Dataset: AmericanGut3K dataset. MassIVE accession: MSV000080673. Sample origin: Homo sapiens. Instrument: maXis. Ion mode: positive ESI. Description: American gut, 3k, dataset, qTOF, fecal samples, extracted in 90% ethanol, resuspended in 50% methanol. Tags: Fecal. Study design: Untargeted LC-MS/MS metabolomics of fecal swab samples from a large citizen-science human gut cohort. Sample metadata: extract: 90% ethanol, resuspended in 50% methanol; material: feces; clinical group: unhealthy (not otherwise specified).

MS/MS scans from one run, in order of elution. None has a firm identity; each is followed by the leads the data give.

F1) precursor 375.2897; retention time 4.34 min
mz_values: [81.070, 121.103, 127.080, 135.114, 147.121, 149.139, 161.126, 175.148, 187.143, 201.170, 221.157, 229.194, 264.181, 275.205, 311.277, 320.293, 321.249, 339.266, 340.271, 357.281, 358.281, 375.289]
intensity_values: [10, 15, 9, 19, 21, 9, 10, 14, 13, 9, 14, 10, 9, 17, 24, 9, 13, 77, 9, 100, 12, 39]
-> The ion is C24H39O3+.

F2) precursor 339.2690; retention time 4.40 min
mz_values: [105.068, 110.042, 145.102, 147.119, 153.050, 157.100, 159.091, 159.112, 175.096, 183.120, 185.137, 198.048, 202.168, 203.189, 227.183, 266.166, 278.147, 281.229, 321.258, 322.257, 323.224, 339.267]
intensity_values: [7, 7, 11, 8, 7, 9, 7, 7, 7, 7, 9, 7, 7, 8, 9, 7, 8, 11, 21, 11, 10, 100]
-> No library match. No formula scored well. Neutral losses: H2O to 321.258. Fragments with one fitting formula: 145.102 C11H13+.

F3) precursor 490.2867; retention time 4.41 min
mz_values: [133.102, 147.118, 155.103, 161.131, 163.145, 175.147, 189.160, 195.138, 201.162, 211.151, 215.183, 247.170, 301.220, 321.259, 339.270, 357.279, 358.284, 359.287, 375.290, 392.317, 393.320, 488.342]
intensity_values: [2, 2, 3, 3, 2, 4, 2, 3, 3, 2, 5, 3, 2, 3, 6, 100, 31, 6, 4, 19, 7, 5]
label: [null, null, null, null, null, "C13H19+", null, null, null, null, "C13H27S+", null, null, null, "C21H39OS+", "C21H41O2S+", null, null, null, "C24H42NO3+ loss of H2O4S", null, null]
-> Best ion formula, uncertain: C24H44NO7S+. A better scan would help confirm this. Confidence 0.79.
